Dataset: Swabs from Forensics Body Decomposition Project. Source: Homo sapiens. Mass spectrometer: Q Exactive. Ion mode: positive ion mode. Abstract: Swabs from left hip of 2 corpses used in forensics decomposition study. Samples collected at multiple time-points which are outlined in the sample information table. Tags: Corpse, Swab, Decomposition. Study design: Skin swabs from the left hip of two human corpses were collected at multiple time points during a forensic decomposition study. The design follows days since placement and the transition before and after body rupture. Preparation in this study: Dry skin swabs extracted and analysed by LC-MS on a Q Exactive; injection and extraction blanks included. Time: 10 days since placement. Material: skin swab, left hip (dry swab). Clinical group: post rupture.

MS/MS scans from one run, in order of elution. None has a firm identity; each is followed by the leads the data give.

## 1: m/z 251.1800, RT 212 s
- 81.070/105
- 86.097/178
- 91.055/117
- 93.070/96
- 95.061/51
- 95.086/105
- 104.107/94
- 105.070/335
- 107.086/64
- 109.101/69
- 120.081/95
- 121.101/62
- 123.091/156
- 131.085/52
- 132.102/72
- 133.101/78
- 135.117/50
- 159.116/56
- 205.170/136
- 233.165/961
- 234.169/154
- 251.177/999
Fragments with one fitting formula: 159.116 C12H15+, 131.085 C10H11+, 121.101 C9H13+, 107.086 C8H11+, 105.070 C8H9+, 104.107 C5H14NO+, 95.086 C7H11+, 93.070 C7H9+, 91.055 C7H7+, 86.097 C5H12N+, 81.070 C6H9+. Possible markers: 86.097 (leucine or isoleucine immonium).

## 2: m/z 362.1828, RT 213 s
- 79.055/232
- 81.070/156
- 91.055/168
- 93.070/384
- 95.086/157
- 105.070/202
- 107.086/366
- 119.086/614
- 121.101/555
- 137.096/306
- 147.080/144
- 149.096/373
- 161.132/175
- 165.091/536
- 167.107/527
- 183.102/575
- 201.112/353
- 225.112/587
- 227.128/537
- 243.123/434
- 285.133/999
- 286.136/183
C16H28NO8+; most likely C16H24O8 as [M+NH4]+. No structure assigned. (p = 0.90).
Peak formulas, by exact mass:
- 79.055 C6H7+
- 81.070 C6H9+
- 91.055 C7H7+
- 93.070 C7H9+
- 95.086 C7H11+
- 105.070 C8H9+
- 107.086 C8H11+
- 119.086 C9H11+
- 121.101 C9H13+
- 137.096 C9H13O+
- 147.080 C10H11O+
- 149.096 C10H13O+
- 161.132 C12H17+
- 165.091 C10H13O2+
- 167.107 C10H15O2+
- 183.102 C10H15O3+
- 201.112 C10H17O4+
- 225.112 C12H17O4+
- 227.128 C12H19O4+
- 243.123 C12H19O5+
- 285.133 C14H21O6+

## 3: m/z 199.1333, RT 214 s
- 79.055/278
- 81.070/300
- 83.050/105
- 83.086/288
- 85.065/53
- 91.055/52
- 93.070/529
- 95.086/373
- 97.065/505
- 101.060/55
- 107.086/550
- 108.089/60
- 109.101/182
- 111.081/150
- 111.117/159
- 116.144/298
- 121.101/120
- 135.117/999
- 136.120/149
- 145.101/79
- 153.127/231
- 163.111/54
C11H19O3+; most likely C11H18O3 as [M+H]+. No structure assigned. (p = 0.75).
Peak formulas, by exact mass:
- 79.055 C6H7+
- 81.070 C6H9+
- 83.050 C5H7O+
- 83.086 C6H11+
- 85.065 C5H9O+
- 91.055 C7H7+
- 93.070 C7H9+
- 95.086 C7H11+
- 97.065 C6H9O+
- 101.060 C5H9O2+
- 107.086 C8H11+
- 109.101 C8H13+
- 111.081 C7H11O+
- 111.117 C8H15+
- 121.101 C9H13+
- 135.117 C10H15+
- 145.101 C11H13+
- 153.127 C10H17O+
- 163.111 C11H15O+

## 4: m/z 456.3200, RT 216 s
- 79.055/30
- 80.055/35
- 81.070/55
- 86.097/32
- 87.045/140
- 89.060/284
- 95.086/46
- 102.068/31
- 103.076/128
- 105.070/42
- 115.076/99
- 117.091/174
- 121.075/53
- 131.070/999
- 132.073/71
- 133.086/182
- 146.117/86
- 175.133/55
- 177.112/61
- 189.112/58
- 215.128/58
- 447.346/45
Fragments with one fitting formula: 121.075 C7H9N2+, 103.076 C5H11O2+, 89.060 C4H9O2+, 87.045 C4H7O2+, 81.070 C6H9+. Possible markers: 89.060 (polyethylene glycol unit).

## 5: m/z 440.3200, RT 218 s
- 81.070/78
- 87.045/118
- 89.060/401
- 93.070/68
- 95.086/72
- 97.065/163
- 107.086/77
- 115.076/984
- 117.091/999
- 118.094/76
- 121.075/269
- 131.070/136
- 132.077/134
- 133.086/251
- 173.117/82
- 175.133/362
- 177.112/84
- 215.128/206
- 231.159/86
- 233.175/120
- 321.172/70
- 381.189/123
Fragments with one fitting formula: 121.075 C7H9N2+, 107.086 C8H11+, 97.065 C6H9O+, 95.086 C7H11+, 93.070 C7H9+, 89.060 C4H9O2+, 87.045 C4H7O2+, 81.070 C6H9+. Possible markers: 89.060 (polyethylene glycol unit). Candidate ion formulas, none certain: C21H46NO8+ (score 0.42, explains 83%).

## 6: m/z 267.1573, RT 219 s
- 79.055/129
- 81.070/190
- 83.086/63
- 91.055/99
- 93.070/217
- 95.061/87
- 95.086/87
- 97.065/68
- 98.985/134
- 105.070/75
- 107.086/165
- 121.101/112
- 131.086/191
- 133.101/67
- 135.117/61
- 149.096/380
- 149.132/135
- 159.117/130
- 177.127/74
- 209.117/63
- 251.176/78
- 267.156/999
Mass differences fit C5H8O4 to 135.117. Fragments with one fitting formula: 159.117 C12H15+, 149.132 C11H17+, 135.117 C10H15+, 131.086 C10H11+, 121.101 C9H13+, 97.065 C6H9O+, 95.086 C7H11+, 95.061 C5H7N2+, 83.086 C6H11+, 81.070 C6H9+. Candidate ion formulas, none certain: C15H23O4+ (score 0.13, explains 86%). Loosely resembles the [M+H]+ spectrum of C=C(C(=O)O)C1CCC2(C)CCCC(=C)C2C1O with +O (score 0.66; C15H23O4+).

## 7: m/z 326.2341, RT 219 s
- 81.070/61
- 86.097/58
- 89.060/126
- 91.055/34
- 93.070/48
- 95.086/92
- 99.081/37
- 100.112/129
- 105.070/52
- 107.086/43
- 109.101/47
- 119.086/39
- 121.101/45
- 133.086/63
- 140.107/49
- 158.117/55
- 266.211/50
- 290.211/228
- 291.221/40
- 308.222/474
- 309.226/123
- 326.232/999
Candidate ion formulas, none certain: C18H32NO4+ (score 0.84, explains 94%). The first would be C18H31NO4 as [M+H]+. Under C18H32NO4+: assigned ions: 308.222 C18H30NO3+, 290.211 C18H28NO2+, 266.211 C16H28NO2+, 158.117 C8H16NO2+, 140.107 C8H14NO+, 121.101 C9H13+, 119.086 C9H11+, 109.101 C8H13+, 107.086 C8H11+, 105.070 C8H9+, 100.112 C6H14N+, 99.081 C6H11O+, 95.086 C7H11+, 93.070 C7H9+, 91.055 C7H7+, 86.097 C5H12N+, 81.070 C6H9+.

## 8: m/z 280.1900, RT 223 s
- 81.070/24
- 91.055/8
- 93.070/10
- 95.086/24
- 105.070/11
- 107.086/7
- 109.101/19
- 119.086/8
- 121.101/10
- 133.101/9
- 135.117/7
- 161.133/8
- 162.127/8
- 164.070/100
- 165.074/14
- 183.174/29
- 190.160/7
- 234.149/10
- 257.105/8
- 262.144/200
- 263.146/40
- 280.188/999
Fragments with one fitting formula: 109.101 C8H13+, 105.070 C8H9+, 95.086 C7H11+, 93.070 C7H9+, 81.070 C6H9+.

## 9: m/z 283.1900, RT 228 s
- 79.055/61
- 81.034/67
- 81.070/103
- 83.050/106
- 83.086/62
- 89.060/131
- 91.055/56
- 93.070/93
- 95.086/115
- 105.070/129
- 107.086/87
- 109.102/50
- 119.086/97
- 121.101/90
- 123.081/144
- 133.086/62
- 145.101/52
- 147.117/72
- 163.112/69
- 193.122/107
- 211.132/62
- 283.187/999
Candidate ion formulas, none certain: C16H27O4+ (score 0.85, explains 100%). The first would be C16H26O4 as [M+H]+. Under C16H27O4+: fragments: 211.132 C12H19O3+, 193.122 C12H17O2+, 163.112 C11H15O+, 147.117 C11H15+, 145.101 C11H13+, 123.081 C8H11O+, 121.101 C9H13+, 119.086 C9H11+, 109.102 C8H13+, 107.086 C8H11+, 105.070 C8H9+, 95.086 C7H11+, 93.070 C7H9+, 91.055 C7H7+, 83.086 C6H11+, 83.050 C5H7O+, 81.070 C6H9+, 81.034 C5H5O+, 79.055 C6H7+. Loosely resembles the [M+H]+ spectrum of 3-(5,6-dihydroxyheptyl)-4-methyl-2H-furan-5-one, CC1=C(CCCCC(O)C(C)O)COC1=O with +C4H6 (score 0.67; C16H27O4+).

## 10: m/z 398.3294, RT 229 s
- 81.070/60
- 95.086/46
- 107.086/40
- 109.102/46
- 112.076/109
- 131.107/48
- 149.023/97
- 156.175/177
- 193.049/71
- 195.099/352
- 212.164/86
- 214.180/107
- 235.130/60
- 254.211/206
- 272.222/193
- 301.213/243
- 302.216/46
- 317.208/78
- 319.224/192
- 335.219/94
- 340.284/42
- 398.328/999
Fragments with one fitting formula: 156.175 C10H22N+, 109.102 C8H13+, 107.086 C8H11+, 95.086 C7H11+, 81.070 C6H9+.

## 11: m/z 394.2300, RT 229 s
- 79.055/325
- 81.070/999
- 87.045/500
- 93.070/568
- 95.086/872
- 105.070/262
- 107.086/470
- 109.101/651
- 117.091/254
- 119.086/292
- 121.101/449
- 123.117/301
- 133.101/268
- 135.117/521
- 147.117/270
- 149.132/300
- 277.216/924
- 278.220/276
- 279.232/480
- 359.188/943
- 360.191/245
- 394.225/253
Fragments with one fitting formula: 149.132 C11H17+, 147.117 C11H15+, 135.117 C10H15+, 123.117 C9H15+, 121.101 C9H13+, 119.086 C9H11+, 109.101 C8H13+, 107.086 C8H11+, 105.070 C8H9+, 95.086 C7H11+, 93.070 C7H9+, 87.045 C4H7O2+, 81.070 C6H9+, 79.055 C6H7+.

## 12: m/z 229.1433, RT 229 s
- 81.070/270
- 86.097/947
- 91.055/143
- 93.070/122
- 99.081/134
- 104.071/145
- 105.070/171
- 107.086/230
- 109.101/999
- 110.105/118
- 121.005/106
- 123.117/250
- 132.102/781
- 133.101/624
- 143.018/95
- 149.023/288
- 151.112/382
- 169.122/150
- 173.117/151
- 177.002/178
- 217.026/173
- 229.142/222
Mass differences fit C2H4O2 to 169.122. Fragments with one fitting formula: 123.117 C9H15+, 109.101 C8H13+, 107.086 C8H11+, 99.081 C6H11O+, 93.070 C7H9+, 86.097 C5H12N+, 81.070 C6H9+. Possible markers: 86.097 (leucine or isoleucine immonium).

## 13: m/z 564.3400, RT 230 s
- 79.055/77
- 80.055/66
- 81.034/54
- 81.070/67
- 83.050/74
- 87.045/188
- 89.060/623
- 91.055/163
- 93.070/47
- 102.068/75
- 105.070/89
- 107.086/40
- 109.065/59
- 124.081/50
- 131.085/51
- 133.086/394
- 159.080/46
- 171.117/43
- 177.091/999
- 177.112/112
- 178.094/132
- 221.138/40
Fragments with one fitting formula: 131.085 C10H11+, 105.070 C8H9+, 91.055 C7H7+, 89.060 C4H9O2+, 87.045 C4H7O2+, 83.050 C5H7O+, 81.070 C6H9+, 81.034 C5H5O+, 79.055 C6H7+. Possible markers: 91.055 (benzyl or tropylium), 89.060 (polyethylene glycol unit). Candidate ion formulas, none certain: C27H50NO11+ (score 0.12, explains 88%).

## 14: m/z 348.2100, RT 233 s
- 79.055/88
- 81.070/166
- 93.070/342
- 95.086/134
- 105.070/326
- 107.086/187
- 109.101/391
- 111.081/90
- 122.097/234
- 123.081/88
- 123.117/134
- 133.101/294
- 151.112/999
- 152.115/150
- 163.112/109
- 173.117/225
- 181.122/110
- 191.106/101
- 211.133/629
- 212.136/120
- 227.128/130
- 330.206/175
Fragments with one fitting formula: 123.117 C9H15+, 122.097 C8H12N+, 109.101 C8H13+, 107.086 C8H11+, 105.070 C8H9+, 95.086 C7H11+, 93.070 C7H9+, 81.070 C6H9+, 79.055 C6H7+.

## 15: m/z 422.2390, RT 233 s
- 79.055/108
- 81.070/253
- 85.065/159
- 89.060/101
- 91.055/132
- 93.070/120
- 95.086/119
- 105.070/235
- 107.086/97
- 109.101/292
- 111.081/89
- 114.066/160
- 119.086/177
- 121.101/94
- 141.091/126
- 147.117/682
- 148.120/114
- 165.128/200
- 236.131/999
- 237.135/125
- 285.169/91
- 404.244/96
C19H36NO9+; most likely C19H32O9 as [M+NH4]+. No structure assigned. (p = 0.90).
Peak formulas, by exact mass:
- 79.055 C6H7+
- 81.070 C6H9+
- 85.065 C5H9O+
- 89.060 C4H9O2+
- 91.055 C7H7+
- 93.070 C7H9+
- 95.086 C7H11+
- 105.070 C8H9+
- 107.086 C8H11+
- 109.101 C8H13+
- 111.081 C7H11O+
- 119.086 C9H11+
- 121.101 C9H13+
- 141.091 C8H13O2+
- 147.117 C11H15+
- 165.128 C11H17O+
- 285.169 C15H25O5+

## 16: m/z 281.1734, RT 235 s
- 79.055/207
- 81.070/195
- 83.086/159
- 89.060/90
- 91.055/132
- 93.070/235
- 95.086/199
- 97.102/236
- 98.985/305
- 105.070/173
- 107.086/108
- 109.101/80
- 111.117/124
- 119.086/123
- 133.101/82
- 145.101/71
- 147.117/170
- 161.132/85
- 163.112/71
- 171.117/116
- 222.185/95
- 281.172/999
Fragments with one fitting formula: 161.132 C12H17+, 147.117 C11H15+, 145.101 C11H13+, 119.086 C9H11+, 111.117 C8H15+, 109.101 C8H13+, 107.086 C8H11+, 105.070 C8H9+, 97.102 C7H13+, 95.086 C7H11+, 93.070 C7H9+, 91.055 C7H7+, 89.060 C4H9O2+, 83.086 C6H11+, 81.070 C6H9+, 79.055 C6H7+. Possible markers: 91.055 (benzyl or tropylium), 89.060 (polyethylene glycol unit).

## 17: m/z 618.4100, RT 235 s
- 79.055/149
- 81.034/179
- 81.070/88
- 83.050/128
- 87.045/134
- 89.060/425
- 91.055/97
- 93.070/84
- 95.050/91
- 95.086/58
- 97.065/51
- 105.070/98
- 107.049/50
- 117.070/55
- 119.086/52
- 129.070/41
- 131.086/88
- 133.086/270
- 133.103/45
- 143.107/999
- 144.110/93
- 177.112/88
Fragments with one fitting formula: 131.086 C10H11+, 119.086 C9H11+, 117.070 C9H9+, 105.070 C8H9+, 97.065 C6H9O+, 95.086 C7H11+, 95.050 C6H7O+, 93.070 C7H9+, 91.055 C7H7+, 89.060 C4H9O2+, 87.045 C4H7O2+, 83.050 C5H7O+, 81.070 C6H9+, 81.034 C5H5O+, 79.055 C6H7+. Possible markers: 89.060 (polyethylene glycol unit). Candidate ion formulas, none certain: C32H61NO8P+ (score 0.16, explains 96%).

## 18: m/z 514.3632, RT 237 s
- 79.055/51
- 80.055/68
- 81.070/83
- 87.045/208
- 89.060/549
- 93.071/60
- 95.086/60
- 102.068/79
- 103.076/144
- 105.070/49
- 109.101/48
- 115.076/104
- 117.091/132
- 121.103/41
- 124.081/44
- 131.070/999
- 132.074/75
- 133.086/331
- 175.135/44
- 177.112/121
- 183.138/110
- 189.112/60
Fragments with one fitting formula: 103.076 C5H11O2+, 95.086 C7H11+, 93.071 C7H9+, 89.060 C4H9O2+, 87.045 C4H7O2+, 81.070 C6H9+, 79.055 C6H7+. Possible markers: 89.060 (polyethylene glycol unit).

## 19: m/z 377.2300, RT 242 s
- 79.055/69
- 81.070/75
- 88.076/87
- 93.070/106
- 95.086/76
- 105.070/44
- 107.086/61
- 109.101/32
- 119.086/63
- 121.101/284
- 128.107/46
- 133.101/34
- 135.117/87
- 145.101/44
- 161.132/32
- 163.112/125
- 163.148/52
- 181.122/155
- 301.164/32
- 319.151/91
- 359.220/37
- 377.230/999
Mass differences fit H2O to 359.220. Candidate ion formulas, none certain: C17H33N2O7+ (score 0.54, explains 100%). The first would be C17H32N2O7 as [M+H]+. Under C17H33N2O7+: assigned ions: 359.220 C17H31N2O6+, 319.151 C13H23N2O7+, 301.164 C15H25O6+, 181.122 C11H17O2+, 163.148 C12H19+, 163.112 C11H15O+, 161.132 C12H17+, 145.101 C11H13+, 135.117 C10H15+, 128.107 C7H14NO+, 121.101 C9H13+, 119.086 C9H11+, 109.101 C8H13+, 107.086 C8H11+, 105.070 C8H9+, 95.086 C7H11+, 93.070 C7H9+, 88.076 C4H10NO+, 81.070 C6H9+, 79.055 C6H7+.

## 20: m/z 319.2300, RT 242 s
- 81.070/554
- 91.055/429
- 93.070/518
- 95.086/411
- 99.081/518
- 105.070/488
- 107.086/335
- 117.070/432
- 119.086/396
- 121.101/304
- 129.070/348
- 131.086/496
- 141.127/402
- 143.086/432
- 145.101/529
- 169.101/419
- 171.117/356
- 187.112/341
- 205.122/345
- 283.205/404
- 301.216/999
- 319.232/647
Fragments with one fitting formula: 119.086 C9H11+, 117.070 C9H9+, 107.086 C8H11+, 105.070 C8H9+, 99.081 C6H11O+, 95.086 C7H11+, 93.070 C7H9+, 91.055 C7H7+, 81.070 C6H9+. Possible markers: 91.055 (benzyl or tropylium).

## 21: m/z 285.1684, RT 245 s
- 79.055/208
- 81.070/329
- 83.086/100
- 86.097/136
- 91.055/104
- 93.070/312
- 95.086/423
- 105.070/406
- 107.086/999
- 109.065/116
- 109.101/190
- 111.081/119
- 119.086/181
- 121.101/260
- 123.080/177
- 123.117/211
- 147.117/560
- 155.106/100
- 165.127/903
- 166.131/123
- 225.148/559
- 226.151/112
Mass differences fit C2H4O2 to 225.148, C6H10O5 to 123.117. Fragments with one fitting formula: 147.117 C11H15+, 123.117 C9H15+, 121.101 C9H13+, 119.086 C9H11+, 109.101 C8H13+, 107.086 C8H11+, 105.070 C8H9+, 95.086 C7H11+, 93.070 C7H9+, 91.055 C7H7+, 86.097 C5H12N+, 83.086 C6H11+, 81.070 C6H9+, 79.055 C6H7+.

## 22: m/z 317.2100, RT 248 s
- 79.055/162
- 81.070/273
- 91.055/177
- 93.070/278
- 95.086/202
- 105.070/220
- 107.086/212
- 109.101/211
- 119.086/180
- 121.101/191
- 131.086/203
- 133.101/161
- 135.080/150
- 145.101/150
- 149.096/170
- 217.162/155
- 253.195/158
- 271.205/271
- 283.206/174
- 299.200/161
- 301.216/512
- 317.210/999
Composition C18H30NaO3+; not identified further. Class: Fatty Acyls. This ion alone may not settle the call. (p = 0.92).
Peak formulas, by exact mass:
- 79.055 C6H7+
- 81.070 C6H9+
- 91.055 C7H7+
- 93.070 C7H9+
- 95.086 C7H11+
- 105.070 C8H9+
- 107.086 C8H11+
- 109.101 C8H13+
- 119.086 C9H11+
- 121.101 C9H13+
- 131.086 C10H11+
- 135.080 C9H11O+
- 145.101 C11H13+
- 149.096 C10H13O+
- 271.205 C17H28NaO+
- 299.200 C18H28NaO2+
- 317.210 precursor
